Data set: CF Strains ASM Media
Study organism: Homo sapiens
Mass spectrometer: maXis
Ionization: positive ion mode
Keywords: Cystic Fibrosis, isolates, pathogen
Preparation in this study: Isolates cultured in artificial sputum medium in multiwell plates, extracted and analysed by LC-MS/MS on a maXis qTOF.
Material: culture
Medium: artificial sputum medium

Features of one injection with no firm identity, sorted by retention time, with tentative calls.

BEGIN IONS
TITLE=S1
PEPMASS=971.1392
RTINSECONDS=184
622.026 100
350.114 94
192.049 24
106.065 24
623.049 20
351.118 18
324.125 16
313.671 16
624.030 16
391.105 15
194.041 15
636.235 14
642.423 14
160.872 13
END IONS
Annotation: Small ions: 106.065 C7H8N+. Formula: undetermined. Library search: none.

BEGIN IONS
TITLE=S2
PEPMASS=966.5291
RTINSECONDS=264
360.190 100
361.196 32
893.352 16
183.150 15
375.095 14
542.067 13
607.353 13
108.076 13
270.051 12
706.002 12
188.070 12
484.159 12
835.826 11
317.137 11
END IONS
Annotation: Tentative composition C46H80NO20+. Confidence 0.50.
Assigned peaks: 188.070 = C11H10NO2+ | 317.137 = C18H21O5+ | 484.159 = C25H26NO9+ | 542.067 = C17H20NO19+

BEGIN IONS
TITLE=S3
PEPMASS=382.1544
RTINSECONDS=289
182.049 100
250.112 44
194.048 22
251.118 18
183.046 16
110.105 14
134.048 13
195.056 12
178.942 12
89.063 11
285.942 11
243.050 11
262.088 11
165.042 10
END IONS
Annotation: [M+H]+ of C16H23N5O4S; best candidate, uncertain: CSc1nc(NCC=C(C)C)c2ncn(C3OC(CO)C(O)C3O)c2n1. Likely class: Purine nucleosides. Confidence 0.51.
Assigned peaks: 165.042 = C6H5N4O2+ | 250.112 = C11H16N5S+
Chance of each structure for C16H23N5O4S [M+H]+: CSc1nc(NCC=C(C)C)c2ncn(C3OC(CO)C(O)C3O)c2n1: 51% | C=C(C)CCNc1nc(SC)nc2c1ncn2C1OC(CO)C(O)C1O: 4% | other: 45%

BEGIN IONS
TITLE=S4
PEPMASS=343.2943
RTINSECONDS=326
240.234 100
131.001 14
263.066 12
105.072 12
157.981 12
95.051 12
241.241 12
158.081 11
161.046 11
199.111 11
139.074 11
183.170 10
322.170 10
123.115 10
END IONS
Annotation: Tentative composition C19H39N2O3+. Confidence 0.90.
Assigned peaks: 158.081 = C7H12NO3+ | 240.234 = C15H30NO+

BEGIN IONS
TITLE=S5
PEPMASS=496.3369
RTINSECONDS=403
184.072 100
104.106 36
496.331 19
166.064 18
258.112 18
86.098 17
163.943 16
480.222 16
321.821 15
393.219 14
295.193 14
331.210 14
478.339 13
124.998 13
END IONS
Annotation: Tentative composition C24H51NO7P+.

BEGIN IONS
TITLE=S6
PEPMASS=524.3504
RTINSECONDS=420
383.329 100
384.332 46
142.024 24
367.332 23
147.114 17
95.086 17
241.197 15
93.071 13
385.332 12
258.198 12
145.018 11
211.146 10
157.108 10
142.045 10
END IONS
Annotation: Precursor loses C2H8NO4P to 383.329. Small ions: 95.086 C7H11+, 93.071 C7H9+. Formula: undetermined. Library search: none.

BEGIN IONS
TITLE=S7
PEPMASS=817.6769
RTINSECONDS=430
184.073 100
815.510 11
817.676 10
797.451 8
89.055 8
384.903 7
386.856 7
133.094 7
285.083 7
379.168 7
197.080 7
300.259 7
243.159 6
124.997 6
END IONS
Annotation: Tentatively the lipid PC O-38:2 (C46H90NO7P, [M+NH4]+). A better scan would help confirm this. Confidence 0.68.
Assigned peaks: 124.997 = C4HN2O3+ | 184.073 = C5H15NO4P+ | 197.080 = C10H13O4+ | 243.159 = C13H23O4+

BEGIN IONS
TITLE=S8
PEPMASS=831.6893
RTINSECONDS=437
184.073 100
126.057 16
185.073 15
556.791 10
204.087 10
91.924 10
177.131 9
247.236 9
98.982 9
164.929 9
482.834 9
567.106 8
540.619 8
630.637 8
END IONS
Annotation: Tentatively the lipid SM 42:1;O3 (C47H95N2O7P, [M+H]+). A better scan would help confirm this. Confidence 0.70.
Assigned peaks: 184.073 = C5H15NO4P+ | 247.236 = C13H31N2O2+
